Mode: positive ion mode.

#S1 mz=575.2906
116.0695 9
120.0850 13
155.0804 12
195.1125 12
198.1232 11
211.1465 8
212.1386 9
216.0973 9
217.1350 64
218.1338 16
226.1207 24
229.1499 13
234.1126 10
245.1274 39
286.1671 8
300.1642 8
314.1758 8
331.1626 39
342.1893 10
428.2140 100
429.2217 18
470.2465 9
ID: Tentatively NC(=O)CCC(NC(=O)C1CCCN1C(=O)C1CCCN1C(=O)C(N)Cc1ccccc1)C(=O)NC(CO)C(=O)O or a related isomer (C27H38N6O8, [M+H]+). A better scan would help confirm this. (p = 0.54). Retention 136 s.
Candidates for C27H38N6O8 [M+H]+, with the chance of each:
- NC(=O)CCC(NC(=O)C1CCCN1C(=O)C1CCCN1C(=O)C(N)Cc1ccccc1)C(=O)NC(CO)C(=O)O 0.54
- not listed 0.46
Peak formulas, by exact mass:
- 470.2465 C22H36N3O8+ (C5H3N3 lost)
- 314.1758 C19H24NO3+
- 245.1274 C14H17N2O2+
- 234.1126 C13H16NO3+
- 217.1350 C13H17N2O+
- 216.0973 C8H14N3O4+
- 212.1386 C10H18N3O2+
- 198.1232 C9H16N3O2+
- 195.1125 C10H15N2O2+
- 155.0804 C7H11N2O2+
- 116.0695 C5H10NO2+

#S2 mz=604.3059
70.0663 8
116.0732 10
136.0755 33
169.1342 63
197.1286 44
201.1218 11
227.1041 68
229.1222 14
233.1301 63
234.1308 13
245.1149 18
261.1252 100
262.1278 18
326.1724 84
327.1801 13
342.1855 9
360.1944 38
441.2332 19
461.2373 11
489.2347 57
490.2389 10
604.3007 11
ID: Tentative composition C29H42N5O9+. A better scan would help confirm this. (p = 0.67). Retention 135 s.
Candidates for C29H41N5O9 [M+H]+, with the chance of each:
- beta-casochemotide-1, CC(C)C(NC(=O)C1CCCN1C(=O)C(N)Cc1ccc(O)cc1)C(=O)NC(CCC(=O)O)C(=O)N1CCCC1C(=O)O 0.15
- CC(C)C(NC(=O)C(CCC(=O)O)NC(=O)C1CCCN1C(=O)C(N)Cc1ccc(O)cc1)C(=O)N1CCCC1C(=O)O (in silico) 0.03
- not listed 0.82
Peak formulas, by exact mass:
- 604.3007 C29H42N5O9+ (precursor)
- 489.2347 C24H33N4O7+ (C5H9NO2 lost)
- 461.2373 C23H33N4O6+ (C6H9NO3 lost)
- 342.1855 C12H28N3O8+
- 229.1222 C15H17O2+
- 197.1286 C10H17N2O2+
- 169.1342 C9H17N2O+
- 136.0755 C8H10NO+
- 70.0663 C4H8N+

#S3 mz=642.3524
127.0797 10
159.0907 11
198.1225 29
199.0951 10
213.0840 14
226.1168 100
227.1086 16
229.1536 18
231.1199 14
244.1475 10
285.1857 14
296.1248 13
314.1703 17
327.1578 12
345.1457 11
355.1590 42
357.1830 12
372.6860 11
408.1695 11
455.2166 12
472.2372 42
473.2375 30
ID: Likely formula C28H47N7O10 ([M+H]+, ion C28H48N7O10+). A better scan would help confirm this. (p = 0.87). Retention 144 s.
Peak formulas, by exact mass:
- 229.1536 C11H21N2O3+
- 213.0840 C4H13N4O6+
- 198.1225 C9H16N3O2+
- 159.0907 C10H11N2+

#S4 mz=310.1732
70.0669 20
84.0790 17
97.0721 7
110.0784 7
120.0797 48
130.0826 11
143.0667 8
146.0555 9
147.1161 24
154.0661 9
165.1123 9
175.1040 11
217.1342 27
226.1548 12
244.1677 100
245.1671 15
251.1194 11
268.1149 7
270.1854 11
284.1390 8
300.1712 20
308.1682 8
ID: Tentative composition C19H21FN3+. A better scan would help confirm this. Some main peaks are unassigned, so the spectrum may be mixed. Retention 147 s.

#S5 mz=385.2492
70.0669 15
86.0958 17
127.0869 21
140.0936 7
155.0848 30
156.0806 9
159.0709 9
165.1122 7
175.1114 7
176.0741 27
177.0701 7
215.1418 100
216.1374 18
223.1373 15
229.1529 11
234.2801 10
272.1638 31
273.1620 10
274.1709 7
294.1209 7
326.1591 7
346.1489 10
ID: Likely formula C18H32N4O5 ([M+H]+, ion C18H33N4O5+). A better scan would help confirm this. (p = 0.80). Retention 135 s.
Candidates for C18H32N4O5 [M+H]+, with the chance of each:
- CC(C)CC(N)C(=O)NCC(=O)N1CCCC1C(=O)NC(C(=O)O)C(C)C (in silico) 0.07
- CCC(C)C(N)C(=O)NCC(=O)N1CCCC1C(=O)NC(C(=O)O)C(C)C (in silico) 0.05
- not listed 0.88
Peak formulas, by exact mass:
- 273.1620 C16H21N2O2+ (C2H12N2O3 lost)
- 272.1638 C17H22NO2+ (CH11N3O3 lost)
- 229.1529 C11H21N2O3+ (C7H12N2O2 lost)
- 215.1418 C15H19O+ (C3H14N4O4 lost)
- 177.0701 C14H9+
- 175.1114 C12H15O+
- 156.0806 C11H10N+
- 155.0848 C12H11+
- 127.0869 C6H11N2O+
- 86.0958 C5H12N+
- 70.0669 C4H8N+

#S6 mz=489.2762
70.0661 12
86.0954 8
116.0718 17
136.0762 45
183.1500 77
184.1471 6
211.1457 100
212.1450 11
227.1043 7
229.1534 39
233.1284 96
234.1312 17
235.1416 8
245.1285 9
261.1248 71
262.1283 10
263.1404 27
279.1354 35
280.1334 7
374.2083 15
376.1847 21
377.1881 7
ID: Tentatively CC(C)CC(N)C(=O)N1CCCC1C(=O)NC(Cc1ccc(O)cc1)C(=O)N1CCCC1C(=O)O or a related isomer (C25H36N4O6, [M+H]+). A better scan would help confirm this. (p = 0.52). Retention 148 s.
Candidates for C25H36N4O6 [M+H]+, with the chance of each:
- CC(C)CC(N)C(=O)N1CCCC1C(=O)NC(Cc1ccc(O)cc1)C(=O)N1CCCC1C(=O)O 0.30
- CCC(C)C(N)C(=O)N1CCCC1C(=O)NC(Cc1ccc(O)cc1)C(=O)N1CCCC1C(=O)O (in silico) 0.05
- not listed 0.65
Peak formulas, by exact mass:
- 376.1847 C19H26N3O5+ (C6H11NO lost)
- 374.2083 C20H28N3O4+ (C5H9NO2 lost)
- 280.1334 C18H18NO2+
- 245.1285 C14H17N2O2+
- 233.1284 C13H17N2O2+
- 229.1534 C11H21N2O3+
- 212.1450 C15H18N+
- 183.1500 C10H19N2O+
- 136.0762 C8H10NO+
- 116.0718 C5H10NO2+
- 86.0954 C5H12N+
- 70.0661 C4H8N+

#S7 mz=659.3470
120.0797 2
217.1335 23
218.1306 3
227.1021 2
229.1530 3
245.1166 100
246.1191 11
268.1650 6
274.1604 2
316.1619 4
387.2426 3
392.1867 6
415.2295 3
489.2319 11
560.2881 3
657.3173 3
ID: [M+H]+ of C32H46N6O9; probably CC(NC(=O)C(N)C(C)C)C(=O)N1CCCC1C(=O)NC(Cc1ccccc1)C(=O)N1CCCC1C(=O)NC(CCC(=O)O)C(=O)O or a near isomer. (p = 0.79). Retention 148 s.
Candidates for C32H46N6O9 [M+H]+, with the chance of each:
- CC(NC(=O)C(N)C(C)C)C(=O)N1CCCC1C(=O)NC(Cc1ccccc1)C(=O)N1CCCC1C(=O)NC(CCC(=O)O)C(=O)O 0.79
- not listed 0.21
Peak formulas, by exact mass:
- 268.1650 C13H22N3O3+
- 217.1335 C13H17N2O+

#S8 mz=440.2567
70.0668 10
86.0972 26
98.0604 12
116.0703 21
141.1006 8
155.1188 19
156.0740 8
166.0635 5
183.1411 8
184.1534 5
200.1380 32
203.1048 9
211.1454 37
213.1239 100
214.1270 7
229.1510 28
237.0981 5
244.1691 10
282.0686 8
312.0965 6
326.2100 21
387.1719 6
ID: Tentative composition C25H34N3O4+. Possibly formed in the source. (p = 0.53). Retention 140 s.
Peak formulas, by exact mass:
- 312.0965 C16H14N3O4+ (C9H20 lost)
- 244.1691 C16H22NO+ (C9H12N2O3 lost)
- 213.1239 C10H17N2O3+
- 211.1454 C11H19N2O2+
- 200.1380 C9H18N3O2+
- 166.0635 C12H8N+
- 155.1188 C8H15N2O+
- 141.1006 C7H13N2O+
- 116.0703 C5H10NO2+
- 98.0604 C5H8NO+
- 86.0972 C5H12N+
- 70.0668 C4H8N+

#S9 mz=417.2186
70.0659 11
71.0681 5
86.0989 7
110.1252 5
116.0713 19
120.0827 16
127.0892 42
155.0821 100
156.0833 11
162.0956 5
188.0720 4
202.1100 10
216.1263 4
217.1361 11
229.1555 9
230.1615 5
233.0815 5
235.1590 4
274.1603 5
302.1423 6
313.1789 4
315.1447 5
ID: Tentative composition C21H29N4O5+. A better scan would help confirm this. (p = 0.75). Retention 144 s.
Candidates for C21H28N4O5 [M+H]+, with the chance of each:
- NC(Cc1ccccc1)C(=O)N1CCCC1C(=O)NCC(=O)N1CCCC1C(=O)O 0.12
- NCC(=O)N1CCCC1C(=O)NC(Cc1ccccc1)C(=O)N1CCCC1C(=O)O (in silico) 0.03
- O=C(CNC(=O)C1CCCN1)NC(Cc1ccccc1)C(=O)N1CCCC1C(=O)O (in silico) 0.03
- not listed 0.82
Peak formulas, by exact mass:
- 315.1447 C16H19N4O3+ (C5H10O2 lost)
- 274.1603 C20H20N+ (CH9N3O5 lost)
- 233.0815 C13H13O4+ (C8H16N4O lost)
- 229.1555 C11H21N2O3+ (C10H8N2O2 lost)
- 188.0720 C11H10NO2+
- 155.0821 C7H11N2O2+
- 116.0713 C5H10NO2+
- 70.0659 C4H8N+

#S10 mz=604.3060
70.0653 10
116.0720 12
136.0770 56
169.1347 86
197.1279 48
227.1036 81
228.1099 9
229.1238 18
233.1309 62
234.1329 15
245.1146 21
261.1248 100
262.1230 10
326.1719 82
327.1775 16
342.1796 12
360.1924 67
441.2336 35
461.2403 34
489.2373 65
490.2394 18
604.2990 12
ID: Likely formula C29H41N5O9 ([M+H]+, ion C29H42N5O9+). A better scan would help confirm this. (p = 0.80). Retention 137 s.
Candidates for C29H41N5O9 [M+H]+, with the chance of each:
- beta-casochemotide-1, CC(C)C(NC(=O)C1CCCN1C(=O)C(N)Cc1ccc(O)cc1)C(=O)NC(CCC(=O)O)C(=O)N1CCCC1C(=O)O 0.19
- CC(C)C(NC(=O)C(CCC(=O)O)NC(=O)C1CCCN1C(=O)C(N)Cc1ccc(O)cc1)C(=O)N1CCCC1C(=O)O (in silico) 0.04
- not listed 0.77
Peak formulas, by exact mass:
- 604.2990 C29H42N5O9+ (precursor)
- 489.2373 C24H33N4O7+ (C5H9NO2 lost)
- 262.1230 C18H16NO+
- 229.1238 C15H17O2+
- 227.1036 C10H15N2O4+
- 197.1279 C10H17N2O2+
- 169.1347 C9H17N2O+
- 136.0770 C8H10NO+
- 116.0720 C5H10NO2+
- 70.0653 C4H8N+

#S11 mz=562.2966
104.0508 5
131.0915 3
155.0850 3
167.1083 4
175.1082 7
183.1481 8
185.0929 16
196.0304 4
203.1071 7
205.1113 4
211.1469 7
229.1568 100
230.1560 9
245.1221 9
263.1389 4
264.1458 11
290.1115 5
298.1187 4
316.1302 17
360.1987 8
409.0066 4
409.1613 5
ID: Likely formula C24H43N5O8S ([M+H]+, ion C24H44N5O8S+). A better scan would help confirm this. (p = 0.85). Retention 150 s.
Peak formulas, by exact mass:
- 409.1613 C16H29N2O8S+ (C8H15N3 lost)
- 263.1389 C14H19N2O3+
- 211.1469 C16H19+
- 203.1071 C13H15O2+
- 185.0929 C8H13N2O3+
- 183.1481 C10H19N2O+
- 175.1082 C7H15N2O3+
- 104.0508 C7H6N+

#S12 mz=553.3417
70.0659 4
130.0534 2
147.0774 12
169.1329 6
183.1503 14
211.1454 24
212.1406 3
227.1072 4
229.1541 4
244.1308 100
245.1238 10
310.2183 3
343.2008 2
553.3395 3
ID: Tentatively CC(C)CC(N)C(=O)N1CCCC1C(=O)NC(C(=O)N1CCCC1C(=O)NC(CCC(N)=O)C(=O)O)C(C)C or a related isomer (C26H44N6O7, [M+H]+). (p = 0.52). Retention 135 s.
Candidates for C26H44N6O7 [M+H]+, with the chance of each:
- CC(C)CC(N)C(=O)N1CCCC1C(=O)NC(C(=O)N1CCCC1C(=O)NC(CCC(N)=O)C(=O)O)C(C)C 0.52
- CCC(C)C(N)C(=O)N1CCCC1C(=O)NC(C(=O)N1CCCC1C(=O)NC(CCC(N)=O)C(=O)O)C(C)C (in silico) 0.07
- not listed 0.41
Peak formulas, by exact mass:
- 553.3395 C26H45N6O7+ (precursor)
- 245.1238 C9H17N4O4+
- 229.1541 C11H21N2O3+
- 211.1454 C11H19N2O2+
- 183.1503 C10H19N2O+
- 169.1329 C9H17N2O+
- 147.0774 C5H11N2O3+

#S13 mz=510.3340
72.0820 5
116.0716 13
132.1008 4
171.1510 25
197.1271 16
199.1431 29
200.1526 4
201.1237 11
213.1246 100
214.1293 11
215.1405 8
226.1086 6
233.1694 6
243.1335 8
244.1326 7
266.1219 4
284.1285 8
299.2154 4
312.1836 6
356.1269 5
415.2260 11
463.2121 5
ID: Tentatively CC(C)C(N)C(=O)NC(C(=O)NC(C(=O)N1CCCC1C(=O)N1CCCC1C(=O)O)C(C)C)C(C)C or a related isomer (C25H43N5O6, [M+H]+). Likely class: Polypeptides. (p = 0.69). Retention 134 s.
Candidates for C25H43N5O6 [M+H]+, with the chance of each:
- CC(C)C(N)C(=O)NC(C(=O)NC(C(=O)N1CCCC1C(=O)N1CCCC1C(=O)O)C(C)C)C(C)C 0.69
- not listed 0.31
Peak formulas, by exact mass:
- 312.1836 C16H26NO5+ (C9H18N4O lost)
- 244.1326 C15H18NO2+
- 243.1335 C11H19N2O4+
- 213.1246 C10H17N2O3+
- 201.1237 C9H17N2O3+
- 199.1431 C10H19N2O2+
- 171.1510 C9H19N2O+
- 132.1008 C6H14NO2+
- 116.0716 C5H10NO2+
- 72.0820 C4H10N+

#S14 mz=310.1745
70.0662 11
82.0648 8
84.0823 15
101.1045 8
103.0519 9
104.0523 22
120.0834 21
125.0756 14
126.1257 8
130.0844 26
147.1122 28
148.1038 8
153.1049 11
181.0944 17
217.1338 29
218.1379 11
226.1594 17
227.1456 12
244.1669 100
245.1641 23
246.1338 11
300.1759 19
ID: Tentative composition C19H21FN3+. A better scan would help confirm this. Some main peaks are unassigned, so the spectrum may be mixed. Retention 139 s.

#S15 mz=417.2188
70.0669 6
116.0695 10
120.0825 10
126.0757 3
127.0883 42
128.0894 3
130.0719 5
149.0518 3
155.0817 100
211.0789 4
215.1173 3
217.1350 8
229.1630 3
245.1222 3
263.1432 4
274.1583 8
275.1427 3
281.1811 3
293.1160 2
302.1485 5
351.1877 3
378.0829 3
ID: Likely formula C21H28N4O5 ([M+H]+, ion C21H29N4O5+). A better scan would help confirm this. (p = 0.83). Retention 145 s.
Candidates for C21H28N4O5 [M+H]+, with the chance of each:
- NCC(=O)N1CCCC1C(=O)NC(Cc1ccccc1)C(=O)N1CCCC1C(=O)O (in silico) 0.12
- not listed 0.88
Peak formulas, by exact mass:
- 302.1485 C16H20N3O3+ (C5H9NO2 lost)
- 274.1583 C20H20N+ (CH9N3O5 lost)
- 263.1432 C19H19O+ (C2H10N4O4 lost)
- 217.1350 C13H17N2O+
- 155.0817 C7H11N2O2+
- 127.0883 C6H11N2O+
- 120.0825 C8H10N+
- 116.0695 C5H10NO2+
- 70.0669 C4H8N+

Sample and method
Sample origin: Pseudomonas aeruginosa
Mass spectrometer: microTOF LC
Genotype: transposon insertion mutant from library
Strain: PA14
Extract: ethyl acetate/methanol
Data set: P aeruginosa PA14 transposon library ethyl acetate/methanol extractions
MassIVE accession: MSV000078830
